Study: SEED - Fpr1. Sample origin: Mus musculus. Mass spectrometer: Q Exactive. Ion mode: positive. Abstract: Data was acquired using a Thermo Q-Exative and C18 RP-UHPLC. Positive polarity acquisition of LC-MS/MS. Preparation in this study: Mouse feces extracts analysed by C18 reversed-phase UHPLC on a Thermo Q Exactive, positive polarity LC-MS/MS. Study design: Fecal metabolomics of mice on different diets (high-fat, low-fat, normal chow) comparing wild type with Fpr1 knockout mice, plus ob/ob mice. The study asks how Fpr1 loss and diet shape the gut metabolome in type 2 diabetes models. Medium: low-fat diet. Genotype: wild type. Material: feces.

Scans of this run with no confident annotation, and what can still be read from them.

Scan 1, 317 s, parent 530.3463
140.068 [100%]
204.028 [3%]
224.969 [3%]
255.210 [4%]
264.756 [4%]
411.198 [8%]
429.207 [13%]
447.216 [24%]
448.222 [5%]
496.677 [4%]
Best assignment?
[M+Na]+ of C29H49NO6; a weak lead is Val-CA, CC(C)C(NC(=O)CCC(C)C1CCC2C3C(O)CC4CC(O)CCC4(C)C3CC(O)C12C)C(=O)O or something close to it. Estimated probability 0.63.
Annotated peaks: m/z 140.068 C5H11NNaO2+; m/z 255.210 C19H27+

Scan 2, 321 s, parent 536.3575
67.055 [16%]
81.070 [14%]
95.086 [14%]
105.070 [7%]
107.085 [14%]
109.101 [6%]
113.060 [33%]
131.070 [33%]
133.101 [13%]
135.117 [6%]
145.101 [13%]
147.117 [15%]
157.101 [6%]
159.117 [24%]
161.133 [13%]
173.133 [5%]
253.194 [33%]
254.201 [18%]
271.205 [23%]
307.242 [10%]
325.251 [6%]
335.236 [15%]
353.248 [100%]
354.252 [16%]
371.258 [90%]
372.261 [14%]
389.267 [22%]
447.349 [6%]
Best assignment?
Ion C30H50NO7+, likely [M+NH4]+ of C30H46O7; structure open. Estimated probability 0.93.
Annotated peaks: m/z 67.055 C5H7+; m/z 81.070 C6H9+; m/z 95.086 C7H11+; m/z 105.070 C8H9+; m/z 107.085 C8H11+; m/z 109.101 C8H13+; m/z 113.060 C6H9O2+; m/z 131.070 C6H11O3+; m/z 133.101 C10H13+; m/z 135.117 C10H15+; m/z 145.101 C11H13+; m/z 147.117 C11H15+; m/z 157.101 C12H13+; m/z 159.117 C12H15+; m/z 161.133 C12H17+; m/z 173.133 C13H17+; m/z 253.194 C19H25+; m/z 271.205 C19H27O+; m/z 325.251 C23H33O+; m/z 371.258 C24H35O3+ loss of C6H15NO4; m/z 389.267 C24H37O4+ loss of C6H13NO3; m/z 447.349 C28H47O4+ loss of C2H3NO3

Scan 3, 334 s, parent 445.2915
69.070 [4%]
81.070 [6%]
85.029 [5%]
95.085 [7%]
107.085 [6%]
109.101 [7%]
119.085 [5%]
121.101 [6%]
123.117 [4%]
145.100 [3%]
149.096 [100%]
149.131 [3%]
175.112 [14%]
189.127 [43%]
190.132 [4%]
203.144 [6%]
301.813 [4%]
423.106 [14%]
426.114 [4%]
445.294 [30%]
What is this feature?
By mass alone: 149.096 C10H13O+, 121.101 C9H13+, 119.085 C9H11+, 109.101 C8H13+, 107.085 C8H11+, 95.085 C7H11+, 85.029 C4H5O2+, 81.070 C6H9+. Tentative formulas, best first: C25H42NaO5+ (80% of fragment height); C22H41N2O7+ (81% of fragment height).

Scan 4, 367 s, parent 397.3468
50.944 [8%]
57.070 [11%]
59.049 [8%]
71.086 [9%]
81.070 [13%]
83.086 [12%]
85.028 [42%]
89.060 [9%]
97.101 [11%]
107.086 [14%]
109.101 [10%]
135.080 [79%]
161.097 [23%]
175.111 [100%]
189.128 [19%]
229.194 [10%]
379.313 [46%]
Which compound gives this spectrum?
Ion formula probably C28H45O+. This scan alone may not settle the call. Estimated probability 0.89.
Annotated peaks: m/z 57.070 C4H9+; m/z 59.049 C3H7O+; m/z 71.086 C5H11+; m/z 81.070 C6H9+; m/z 83.086 C6H11+; m/z 97.101 C7H13+; m/z 107.086 C8H11+; m/z 109.101 C8H13+; m/z 135.080 C9H11O+; m/z 161.097 C11H13O+; m/z 175.111 C12H15O+; m/z 189.128 C13H17O+; m/z 229.194 C17H25+ loss of C11H20O
Structure candidates, most likely first: CC(C)=CCCC(C)CCCC(C)=CCCC1(C)CCc2cc(C)cc(C)c2O1 as [M+H]+ 0.12; CC(=CCCC1(C)CCc2cc(O)c(C)c(C)c2O1)CCCC(C)CCCC(C)C as [M+H-H2O]+ 0.04; not listed 0.84

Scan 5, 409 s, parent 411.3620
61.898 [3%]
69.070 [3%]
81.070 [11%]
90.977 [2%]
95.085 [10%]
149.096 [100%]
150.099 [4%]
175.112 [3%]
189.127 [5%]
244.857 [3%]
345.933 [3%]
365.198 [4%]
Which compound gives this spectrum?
Ion C29H47O+, likely [M+H]+ of C29H46O; structure open. Estimated probability 0.80.
Annotated peaks: m/z 81.070 C6H9+; m/z 95.085 C7H11+; m/z 149.096 C10H13O+; m/z 189.127 C13H17O+
Structure candidates for C29H46O [M+H]+, most likely first: CC(C)=CCCC(C)CCCC(C)=CCCC1(C)CCc2cc(C)c(C)c(C)c2O1 0.13; CC(C)=CCCC(C)=CCCC(C)CCCC1(C)CCc2c(C)cc(C)c(C)c2O1 (in silico) 0.07; not listed 0.80

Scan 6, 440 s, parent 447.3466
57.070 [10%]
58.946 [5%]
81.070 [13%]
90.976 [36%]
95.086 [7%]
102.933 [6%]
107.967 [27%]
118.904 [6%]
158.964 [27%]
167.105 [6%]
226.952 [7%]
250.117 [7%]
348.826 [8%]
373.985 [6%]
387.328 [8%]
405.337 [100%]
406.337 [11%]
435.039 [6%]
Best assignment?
Ion formula probably C28H47O4+. Estimated probability 0.82.
Annotated peaks: m/z 57.070 C4H9+; m/z 81.070 C6H9+; m/z 95.086 C7H11+; m/z 405.337 C26H45O3+ loss of C2H2O

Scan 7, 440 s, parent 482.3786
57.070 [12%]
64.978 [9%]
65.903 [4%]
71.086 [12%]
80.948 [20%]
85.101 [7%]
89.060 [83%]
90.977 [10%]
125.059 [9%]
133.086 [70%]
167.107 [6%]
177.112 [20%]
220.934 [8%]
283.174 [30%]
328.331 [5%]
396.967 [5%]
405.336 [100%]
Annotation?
By mass alone: 133.086 C6H13O3+, 89.060 C4H9O2+, 85.101 C6H13+, 71.086 C5H11+, 57.070 C4H9+.

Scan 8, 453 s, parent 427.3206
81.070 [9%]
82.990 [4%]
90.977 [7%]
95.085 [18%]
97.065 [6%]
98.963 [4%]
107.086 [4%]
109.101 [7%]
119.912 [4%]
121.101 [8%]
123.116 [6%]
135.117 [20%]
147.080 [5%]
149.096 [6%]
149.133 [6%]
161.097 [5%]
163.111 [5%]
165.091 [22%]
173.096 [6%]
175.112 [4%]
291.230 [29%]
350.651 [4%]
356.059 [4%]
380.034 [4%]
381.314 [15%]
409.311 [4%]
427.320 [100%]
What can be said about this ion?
Composition C28H43O3+; not identified further. Estimated probability 0.99.
Annotated peaks: m/z 81.070 C6H9+; m/z 95.085 C7H11+; m/z 97.065 C6H9O+; m/z 107.086 C8H11+; m/z 109.101 C8H13+; m/z 121.101 C9H13+; m/z 123.116 C9H15+; m/z 135.117 C10H15+; m/z 147.080 C10H11O+; m/z 149.096 C10H13O+; m/z 149.133 C11H17+; m/z 161.097 C11H13O+; m/z 165.091 C10H13O2+; m/z 173.096 C12H13O+; m/z 175.112 C12H15O+; m/z 381.314 C27H41O+ loss of CH2O2; m/z 409.311 C28H41O2+ loss of H2O; m/z 427.320 C28H43O3+ (precursor)
